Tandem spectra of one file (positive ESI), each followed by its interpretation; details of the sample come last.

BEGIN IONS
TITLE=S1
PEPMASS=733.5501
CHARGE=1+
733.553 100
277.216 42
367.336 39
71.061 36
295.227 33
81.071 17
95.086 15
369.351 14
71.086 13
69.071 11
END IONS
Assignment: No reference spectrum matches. Formula candidates: C39H78N2O8P+ (score 0.09, explains 100%). By mass alone: 95.086 C7H11+, 81.071 C6H9+, 71.086 C5H11+, 71.061 C3H7N2+, 69.071 C5H9+. Eluted at 711 s.

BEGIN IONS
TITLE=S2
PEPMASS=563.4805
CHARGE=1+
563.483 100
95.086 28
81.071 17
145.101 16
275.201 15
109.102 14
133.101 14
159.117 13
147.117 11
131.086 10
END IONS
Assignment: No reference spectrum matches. Formula candidates: C39H63O2+ (score 0.72, explains 100%). Assuming C39H63O2+: fragments: 275.201 C18H27O2+, 159.117 C12H15+, 147.117 C11H15+, 145.101 C11H13+, 133.101 C10H13+, 131.086 C10H11+, 109.102 C8H13+, 95.086 C7H11+, 81.071 C6H9+. Eluted at 712 s.

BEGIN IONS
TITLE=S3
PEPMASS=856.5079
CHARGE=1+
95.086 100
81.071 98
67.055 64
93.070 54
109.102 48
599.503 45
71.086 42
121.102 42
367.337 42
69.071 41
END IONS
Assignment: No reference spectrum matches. Formula: undetermined. By mass alone: 121.102 C9H13+, 109.102 C8H13+, 95.086 C7H11+, 93.070 C7H9+, 81.071 C6H9+, 71.086 C5H11+, 69.071 C5H9+, 67.055 C5H7+. Eluted at 713 s.

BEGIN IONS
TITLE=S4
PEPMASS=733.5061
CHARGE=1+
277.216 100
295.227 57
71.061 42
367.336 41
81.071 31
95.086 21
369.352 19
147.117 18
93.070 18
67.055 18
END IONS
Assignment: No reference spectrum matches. Formula: undetermined. By mass alone: 147.117 C11H15+, 95.086 C7H11+, 93.070 C7H9+, 81.071 C6H9+, 71.061 C3H7N2+, 67.055 C5H7+. Eluted at 714 s.

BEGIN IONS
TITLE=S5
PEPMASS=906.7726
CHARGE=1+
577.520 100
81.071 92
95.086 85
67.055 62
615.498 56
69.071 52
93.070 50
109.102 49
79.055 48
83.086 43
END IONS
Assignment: Tentative composition C55H104NO8+. Eluted at 714 s.
Peak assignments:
  67.055 = C5H7+
  69.071 = C5H9+
  79.055 = C6H7+
  81.071 = C6H9+
  83.086 = C6H11+
  93.070 = C7H9+
  95.086 = C7H11+
  109.102 = C8H13+
  577.520 = C37H69O4+

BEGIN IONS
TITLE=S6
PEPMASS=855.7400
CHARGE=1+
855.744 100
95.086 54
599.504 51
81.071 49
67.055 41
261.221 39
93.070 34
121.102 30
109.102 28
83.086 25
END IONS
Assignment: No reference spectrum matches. Formula: undetermined. By mass alone: 121.102 C9H13+, 109.102 C8H13+, 95.086 C7H11+, 93.070 C7H9+, 83.086 C6H11+, 81.071 C6H9+, 67.055 C5H7+. Eluted at 714 s.

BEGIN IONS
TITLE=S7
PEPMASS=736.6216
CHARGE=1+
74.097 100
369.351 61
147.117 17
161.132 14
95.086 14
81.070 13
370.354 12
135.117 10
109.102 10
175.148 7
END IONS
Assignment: Tentative composition C46H83NNaO4+. This ion alone may not settle the call. (p = 0.75). Eluted at 715 s.
Peak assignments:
  74.097 = C4H12N+
  81.070 = C6H9+
  95.086 = C7H11+
  109.102 = C8H13+
  135.117 = C10H15+
  147.117 = C11H15+
  161.132 = C12H17+
  175.148 = C13H19+

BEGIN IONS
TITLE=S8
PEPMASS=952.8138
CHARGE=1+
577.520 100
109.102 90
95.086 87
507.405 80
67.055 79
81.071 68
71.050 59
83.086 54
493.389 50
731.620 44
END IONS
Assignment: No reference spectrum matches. Formula: undetermined. By mass alone: 109.102 C8H13+, 95.086 C7H11+, 83.086 C6H11+, 81.071 C6H9+, 71.050 C4H7O+, 67.055 C5H7+. Eluted at 715 s.

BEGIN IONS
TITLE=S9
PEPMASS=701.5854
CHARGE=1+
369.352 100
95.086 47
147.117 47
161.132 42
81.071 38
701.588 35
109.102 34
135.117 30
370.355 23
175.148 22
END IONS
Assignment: Tentative composition C46H78NaO3+. This ion alone may not settle the call. (p = 0.55). Eluted at 715 s.
Peak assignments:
  81.071 = C6H9+
  95.086 = C7H11+
  109.102 = C8H13+
  135.117 = C10H15+
  147.117 = C11H15+
  161.132 = C12H17+
  175.148 = C13H19+
  701.588 = precursor

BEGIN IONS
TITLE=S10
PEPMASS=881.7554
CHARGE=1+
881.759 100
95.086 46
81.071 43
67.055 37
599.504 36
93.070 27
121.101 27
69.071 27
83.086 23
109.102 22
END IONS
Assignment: C55H102NaO6+; most likely C55H102O6 as [M+Na]+. No structure assigned. Likely class: Glycerolipids. This scan alone may not settle the call. (p = 0.85). Eluted at 715 s.
Peak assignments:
  67.055 = C5H7+
  69.071 = C5H9+
  81.071 = C6H9+
  83.086 = C6H11+
  93.070 = C7H9+
  95.086 = C7H11+
  109.102 = C8H13+
  121.101 = C9H13+
  881.759 = precursor

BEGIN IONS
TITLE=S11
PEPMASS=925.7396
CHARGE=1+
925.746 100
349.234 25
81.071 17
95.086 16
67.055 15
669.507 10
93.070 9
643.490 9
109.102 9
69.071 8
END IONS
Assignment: Tentative composition C56H100NaO8+. Eluted at 715 s.

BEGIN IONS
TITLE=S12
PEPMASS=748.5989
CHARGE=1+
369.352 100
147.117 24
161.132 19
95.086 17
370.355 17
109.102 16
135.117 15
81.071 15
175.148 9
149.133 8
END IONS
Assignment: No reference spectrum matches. Formula: undetermined. By mass alone: 161.132 C12H17+, 149.133 C11H17+, 147.117 C11H15+, 135.117 C10H15+, 109.102 C8H13+, 95.086 C7H11+, 81.071 C6H9+. Eluted at 716 s.

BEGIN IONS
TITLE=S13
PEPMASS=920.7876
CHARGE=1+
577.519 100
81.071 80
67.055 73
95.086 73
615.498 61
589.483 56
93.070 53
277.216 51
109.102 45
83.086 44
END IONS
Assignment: Tentative composition C56H106NO8+. Eluted at 716 s.
Peak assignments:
  67.055 = C5H7+
  81.071 = C6H9+
  83.086 = C6H11+
  93.070 = C7H9+
  95.086 = C7H11+
  109.102 = C8H13+
  277.216 = C18H29O2+
  577.519 = C37H69O4+
  589.483 = C37H65O5+

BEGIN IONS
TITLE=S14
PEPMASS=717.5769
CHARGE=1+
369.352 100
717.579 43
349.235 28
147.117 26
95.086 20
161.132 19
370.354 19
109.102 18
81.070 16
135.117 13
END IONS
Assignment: Tentatively CCCCCCCCC=CCCCCCCCC(=O)OC(=O)OC1CCC2(C)C(=CCC3C2CCC2(C)C(C(C)CCCC(C)C)CCC32)C1 or a related isomer (C46H78O4, [M+Na]+). This ion alone may not settle the call. (p = 0.51). Eluted at 716 s.
Peak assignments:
  81.070 = C6H9+
  95.086 = C7H11+
  109.102 = C8H13+
  135.117 = C10H15+
  147.117 = C11H15+
  161.132 = C12H17+
  349.235 = C19H34NaO4+
  717.579 = precursor

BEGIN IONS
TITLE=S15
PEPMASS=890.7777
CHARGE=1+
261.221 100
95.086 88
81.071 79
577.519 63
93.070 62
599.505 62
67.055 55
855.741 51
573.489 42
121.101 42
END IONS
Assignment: Tentative composition C55H104NO7+. Eluted at 717 s.
Peak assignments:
  67.055 = C5H7+
  81.071 = C6H9+
  93.070 = C7H9+
  95.086 = C7H11+
  121.101 = C9H13+
  261.221 = C18H29O+
  573.489 = C37H65O4+
  577.519 = C37H69O4+
  855.741 = C55H99O6+ (H2O + NH3 lost)

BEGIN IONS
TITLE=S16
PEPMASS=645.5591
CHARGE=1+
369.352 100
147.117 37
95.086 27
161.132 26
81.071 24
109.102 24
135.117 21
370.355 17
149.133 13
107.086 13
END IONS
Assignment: Probably CE 18:4, C45H72O2, as [M+H]+. (p = 0.76). Eluted at 717 s.
Peak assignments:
  81.071 = C6H9+
  95.086 = C7H11+
  107.086 = C8H11+
  109.102 = C8H13+
  135.117 = C10H15+
  147.117 = C11H15+
  149.133 = C11H17+
  161.132 = C12H17+
  369.352 = C27H45+

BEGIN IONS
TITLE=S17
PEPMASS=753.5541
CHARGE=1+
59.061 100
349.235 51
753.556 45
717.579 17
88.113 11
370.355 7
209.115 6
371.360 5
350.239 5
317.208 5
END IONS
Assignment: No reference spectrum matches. Formula: undetermined. Neutral losses: HCl to 717.579. By mass alone: 88.113 C5H14N+, 59.061 C2H7N2+. Eluted at 718 s.

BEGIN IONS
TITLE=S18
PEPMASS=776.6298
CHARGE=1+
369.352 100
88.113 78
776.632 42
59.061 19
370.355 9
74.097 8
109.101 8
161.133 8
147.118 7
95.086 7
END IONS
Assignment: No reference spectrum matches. Formula: undetermined. By mass alone: 161.133 C12H17+, 147.118 C11H15+, 109.101 C8H13+, 95.086 C7H11+, 88.113 C5H14N+, 74.097 C4H12N+, 59.061 C2H7N2+. Eluted at 718 s.

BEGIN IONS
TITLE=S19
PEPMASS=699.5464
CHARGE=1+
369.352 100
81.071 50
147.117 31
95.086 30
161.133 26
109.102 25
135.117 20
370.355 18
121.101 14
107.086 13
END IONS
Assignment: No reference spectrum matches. Formula candidates: C39H75N2O8+ (score 0.25, explains 100%); C39H76N2O6P+ (score 0.15, explains 100%). By mass alone: 161.133 C12H17+, 147.117 C11H15+, 135.117 C10H15+, 121.101 C9H13+, 109.102 C8H13+, 107.086 C8H11+, 95.086 C7H11+, 81.071 C6H9+. Eluted at 718 s.

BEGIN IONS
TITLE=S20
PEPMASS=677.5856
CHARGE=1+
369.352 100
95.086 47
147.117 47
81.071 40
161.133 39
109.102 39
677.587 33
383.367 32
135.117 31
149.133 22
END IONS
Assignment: Tentative composition C46H77O3+. (p = 0.58). Eluted at 719 s.
Peak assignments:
  81.071 = C6H9+
  95.086 = C7H11+
  109.102 = C8H13+
  135.117 = C10H15+
  147.117 = C11H15+
  149.133 = C11H17+
  161.133 = C12H17+
  369.352 = C27H45+
  383.367 = C28H47+
  677.587 = precursor
Candidates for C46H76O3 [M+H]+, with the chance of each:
  11% CCCCCCc1oc(CCCCCCC(=O)OC2CCC3(C)C(=CCC4C3CCC3(C)C(C(C)CCCC(C)C)CCC43)C2)c(C)c1C
  5% CCCCc1oc(CCCCCCCCC(=O)OC2CCC3(C)C(=CCC4C3CCC3(C)C(C(C)CCCC(C)C)CCC43)C2)c(C)c1C
  84% something else

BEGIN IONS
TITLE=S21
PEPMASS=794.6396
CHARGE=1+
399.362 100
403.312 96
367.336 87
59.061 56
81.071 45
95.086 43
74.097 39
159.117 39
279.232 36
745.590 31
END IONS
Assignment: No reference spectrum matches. Formula: undetermined. By mass alone: 159.117 C12H15+, 95.086 C7H11+, 81.071 C6H9+, 74.097 C4H12N+, 59.061 C2H7N2+. Eluted at 720 s.

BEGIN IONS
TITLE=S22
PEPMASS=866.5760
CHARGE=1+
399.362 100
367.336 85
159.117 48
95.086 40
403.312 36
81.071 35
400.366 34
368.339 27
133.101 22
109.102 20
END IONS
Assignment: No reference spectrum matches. Formula: undetermined. By mass alone: 159.117 C12H15+, 133.101 C10H13+, 109.102 C8H13+, 95.086 C7H11+, 81.071 C6H9+. Eluted at 721 s.

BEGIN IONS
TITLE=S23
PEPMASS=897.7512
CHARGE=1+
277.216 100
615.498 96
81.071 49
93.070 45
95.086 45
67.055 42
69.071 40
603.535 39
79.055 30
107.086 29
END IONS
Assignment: Tentative composition C55H102NaO7+. Eluted at 722 s.
Peak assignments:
  67.055 = C5H7+
  69.071 = C5H9+
  79.055 = C6H7+
  81.071 = C6H9+
  93.070 = C7H9+
  95.086 = C7H11+
  107.086 = C8H11+

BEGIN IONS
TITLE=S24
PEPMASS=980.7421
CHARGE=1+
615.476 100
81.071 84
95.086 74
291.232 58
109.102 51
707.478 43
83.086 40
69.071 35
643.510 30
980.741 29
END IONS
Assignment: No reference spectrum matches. Formula: undetermined. By mass alone: 109.102 C8H13+, 95.086 C7H11+, 83.086 C6H11+, 81.071 C6H9+, 69.071 C5H9+. Eluted at 722 s.

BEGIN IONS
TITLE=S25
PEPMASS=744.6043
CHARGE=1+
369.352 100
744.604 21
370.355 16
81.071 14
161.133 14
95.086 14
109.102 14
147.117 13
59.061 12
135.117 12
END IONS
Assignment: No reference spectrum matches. Formula: undetermined. By mass alone: 161.133 C12H17+, 147.117 C11H15+, 135.117 C10H15+, 109.102 C8H13+, 95.086 C7H11+, 81.071 C6H9+, 59.061 C2H7N2+. Eluted at 722 s.

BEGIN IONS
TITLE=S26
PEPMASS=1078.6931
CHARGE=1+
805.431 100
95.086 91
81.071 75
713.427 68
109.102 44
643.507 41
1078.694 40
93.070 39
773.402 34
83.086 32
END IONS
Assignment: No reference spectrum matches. Formula: undetermined. By mass alone: 109.102 C8H13+, 95.086 C7H11+, 93.070 C7H9+, 83.086 C6H11+, 81.071 C6H9+. Eluted at 722 s.

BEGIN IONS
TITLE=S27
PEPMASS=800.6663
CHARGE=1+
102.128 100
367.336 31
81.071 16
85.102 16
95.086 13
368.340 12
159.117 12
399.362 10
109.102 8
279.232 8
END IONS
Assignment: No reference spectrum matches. Formula: undetermined. By mass alone: 159.117 C12H15+, 109.102 C8H13+, 102.128 C6H16N+, 95.086 C7H11+, 85.102 C6H13+, 81.071 C6H9+. Eluted at 723 s.

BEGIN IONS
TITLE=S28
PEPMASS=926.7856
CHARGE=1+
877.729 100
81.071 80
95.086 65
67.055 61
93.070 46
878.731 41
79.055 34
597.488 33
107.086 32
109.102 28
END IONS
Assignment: Tentative composition C58H104NO7+. (p = 0.52). Eluted at 724 s.
Peak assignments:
  67.055 = C5H7+
  79.055 = C6H7+
  81.071 = C6H9+
  93.070 = C7H9+
  95.086 = C7H11+
  107.086 = C8H11+
  109.102 = C8H13+
  597.488 = C39H65O4+
  877.729 = C57H97O6+ (CH7NO lost)

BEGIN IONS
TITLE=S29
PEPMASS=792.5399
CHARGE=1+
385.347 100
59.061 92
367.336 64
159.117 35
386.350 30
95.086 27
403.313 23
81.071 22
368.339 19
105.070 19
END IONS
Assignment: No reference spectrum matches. Formula: undetermined. By mass alone: 159.117 C12H15+, 105.070 C8H9+, 95.086 C7H11+, 81.071 C6H9+, 59.061 C2H7N2+. Eluted at 724 s.

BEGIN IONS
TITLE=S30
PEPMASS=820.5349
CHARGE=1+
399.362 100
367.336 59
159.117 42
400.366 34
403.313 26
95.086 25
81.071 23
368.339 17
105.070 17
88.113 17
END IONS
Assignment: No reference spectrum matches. Formula: undetermined. By mass alone: 159.117 C12H15+, 105.070 C8H9+, 95.086 C7H11+, 88.113 C5H14N+, 81.071 C6H9+. Eluted at 724 s.

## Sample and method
Organism or sample type: Homo sapiens
Material: plasma
Extract: chloroform/methanol (2:1)
Title: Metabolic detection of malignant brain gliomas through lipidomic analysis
Tags: Malignant brain gliomas, Lipidomics
